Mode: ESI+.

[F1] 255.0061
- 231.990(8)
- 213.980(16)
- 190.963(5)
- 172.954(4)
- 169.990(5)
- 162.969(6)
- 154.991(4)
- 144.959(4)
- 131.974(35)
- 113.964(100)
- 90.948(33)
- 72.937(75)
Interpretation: Reads as inorganic or metal-containing ion. RT 3.7 min. Energy setting: 57.

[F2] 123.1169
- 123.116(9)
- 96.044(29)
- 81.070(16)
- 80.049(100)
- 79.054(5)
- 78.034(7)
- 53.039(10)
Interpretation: Best ion formula, uncertain: C9H15+. This spectrum alone may not be enough to confirm it. The spectrum may be mixed. RT 6.2 min. Energy setting: 57.

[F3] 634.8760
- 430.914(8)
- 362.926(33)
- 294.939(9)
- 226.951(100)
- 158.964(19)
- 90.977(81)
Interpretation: Reads as inorganic or metal-containing ion. RT 7.5 min. Energy setting: 57.

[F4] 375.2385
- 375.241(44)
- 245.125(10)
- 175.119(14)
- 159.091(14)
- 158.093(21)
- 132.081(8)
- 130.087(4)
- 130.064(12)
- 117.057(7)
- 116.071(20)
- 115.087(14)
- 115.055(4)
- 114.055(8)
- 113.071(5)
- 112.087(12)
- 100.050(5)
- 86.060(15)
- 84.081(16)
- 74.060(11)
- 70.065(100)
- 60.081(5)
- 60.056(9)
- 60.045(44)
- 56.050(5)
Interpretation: By mass alone: 158.093 C6H12N3O2+, 132.081 C9H10N+, 116.071 C5H10NO2+, 115.087 C5H11N2O+, 114.055 C5H8NO2+, 113.071 C5H9N2O+, 112.087 C5H10N3+, 100.050 C3H6N3O+, 86.060 C4H8NO+, 84.081 C5H10N+, 74.060 C3H8NO+, 70.065 C4H8N+, 60.081 C3H10N+, 60.045 C2H6NO+, 56.050 C3H6N+. Commonly read as 84.081 (lysine or pipecolate immonium), 70.065 (proline immonium), though other structures fit. Ranked ion formulas (unconfirmed): C20H31N4O3+ (score 0.34, explains 86%). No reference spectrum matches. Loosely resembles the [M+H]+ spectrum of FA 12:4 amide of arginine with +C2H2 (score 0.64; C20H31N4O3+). The spectrum may be mixed. RT 8.5 min. Energy setting: 57.

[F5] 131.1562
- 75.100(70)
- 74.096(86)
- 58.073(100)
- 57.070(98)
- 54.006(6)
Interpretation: By mass alone: 74.096 C4H12N+, 57.070 C4H9+. Formula: undetermined. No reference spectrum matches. The spectrum may be mixed. RT 1.8 min. Energy setting: 57.

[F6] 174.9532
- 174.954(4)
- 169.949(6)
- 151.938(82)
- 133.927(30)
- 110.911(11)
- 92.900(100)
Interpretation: Reads as inorganic or metal-containing ion. RT 1.5 min. Energy setting: 57.

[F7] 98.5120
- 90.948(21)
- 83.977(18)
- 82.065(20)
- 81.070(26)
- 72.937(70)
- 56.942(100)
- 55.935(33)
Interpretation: Formula: undetermined. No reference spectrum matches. RT 4.0 min. Energy setting: 57.

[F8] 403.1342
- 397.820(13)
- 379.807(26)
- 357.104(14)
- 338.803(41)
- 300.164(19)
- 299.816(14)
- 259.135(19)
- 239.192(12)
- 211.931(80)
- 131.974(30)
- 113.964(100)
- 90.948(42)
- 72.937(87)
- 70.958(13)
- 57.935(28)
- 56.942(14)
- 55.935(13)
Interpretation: Probably not a sample metabolite as such: iron adduct ion, FeC16H31N2O4S+. RT 1.1 min. Energy setting: 57.

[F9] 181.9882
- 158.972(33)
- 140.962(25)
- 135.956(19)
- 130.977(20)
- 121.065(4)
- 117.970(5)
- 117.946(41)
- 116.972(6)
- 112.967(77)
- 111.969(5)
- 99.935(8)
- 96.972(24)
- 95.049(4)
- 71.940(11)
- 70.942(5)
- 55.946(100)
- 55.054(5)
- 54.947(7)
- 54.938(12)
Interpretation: Reads as inorganic or metal-containing ion. RT 4.5 min. Energy setting: 57.

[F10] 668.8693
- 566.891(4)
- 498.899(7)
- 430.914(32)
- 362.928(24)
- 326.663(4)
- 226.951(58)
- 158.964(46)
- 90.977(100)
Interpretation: Reads as inorganic or metal-containing ion. RT 7.6 min. Energy setting: 57.

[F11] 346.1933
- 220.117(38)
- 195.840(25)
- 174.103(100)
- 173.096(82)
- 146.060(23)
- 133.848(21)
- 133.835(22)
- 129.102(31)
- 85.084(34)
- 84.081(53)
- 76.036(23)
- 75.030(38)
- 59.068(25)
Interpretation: By mass alone: 174.103 C10H12N3+, 129.102 C6H13N2O+, 84.081 C5H10N+. Commonly read as 84.081 (lysine or pipecolate immonium), though other structures fit. Formula: undetermined. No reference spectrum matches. RT 8.5 min. Energy setting: 57.

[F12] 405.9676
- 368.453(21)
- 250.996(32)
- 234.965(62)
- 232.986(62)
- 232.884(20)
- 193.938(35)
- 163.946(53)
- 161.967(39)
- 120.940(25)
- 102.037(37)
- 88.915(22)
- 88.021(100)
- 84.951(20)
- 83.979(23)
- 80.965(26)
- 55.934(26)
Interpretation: Reads as inorganic or metal-containing ion. RT 5.8 min. Energy setting: 57.

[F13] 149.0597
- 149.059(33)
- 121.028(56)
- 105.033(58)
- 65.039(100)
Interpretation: Ion C9H9O2+, likely [M+H]+ of C9H8O2; structure open. The spectrum may be mixed. RT 1.9 min. Energy setting: 57.
Peaks:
65.039 = C5H5+ (loss of C4H4O2)
105.033 = C7H5O+ (loss of C2H4O)
121.028 = C7H5O2+ (loss of C2H4)
149.059 = C9H9O2+ (precursor)
Chance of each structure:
1-cyclohexa-1,5-dien-3-yn-1-yloxypropan-2-one, CC(=O)COc1cc#ccc1 as [M+H]+ (0.30)
3-methylidene-1,4-benzodioxine, C=C1COc2ccccc2O1 as [M+H]+ (0.10)
2-Ethoxybenzoic acid, CCOc1ccccc1C(=O)O as [M+H-H2O]+ (0.09)
3-ethoxybenzoic acid, CCOc1cccc(C(=O)O)c1 as [M+H-H2O]+ (0.04)
none of these (0.47)

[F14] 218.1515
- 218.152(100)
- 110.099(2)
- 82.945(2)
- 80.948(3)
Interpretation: The ion is C12H21NNaO+. Another ion of the same compound would help confirm this. RT 7.5 min. Energy setting: 57.

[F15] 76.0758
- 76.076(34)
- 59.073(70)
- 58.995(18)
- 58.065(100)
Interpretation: [M+H]+ of C3H9NO, probably Trimethylamine N-oxide, C[N+](C)(C)[O-]. RT 5.5 min. Energy setting: 57.
Peaks:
58.065 = C3H8N+ (loss of H2O)
76.076 = C3H10NO+ (precursor)
Chance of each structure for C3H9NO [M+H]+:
Trimethylamine N-oxide, C[N+](C)(C)[O-] (0.77)
none of these (0.23)

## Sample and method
Source: Homo sapiens; Rickettsia parkeri
Mass spectrometer: Thermo Q Exactive HF hybrid Orbitrap
Study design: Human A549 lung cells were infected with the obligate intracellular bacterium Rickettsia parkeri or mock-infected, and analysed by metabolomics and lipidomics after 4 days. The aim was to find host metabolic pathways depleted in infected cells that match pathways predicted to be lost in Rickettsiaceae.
Run details: material: A549 cells; treatment: Rickettsia parkeri infection; strain: A549; time: 4 days; genotype: Rickettsia parkeri & human
Project: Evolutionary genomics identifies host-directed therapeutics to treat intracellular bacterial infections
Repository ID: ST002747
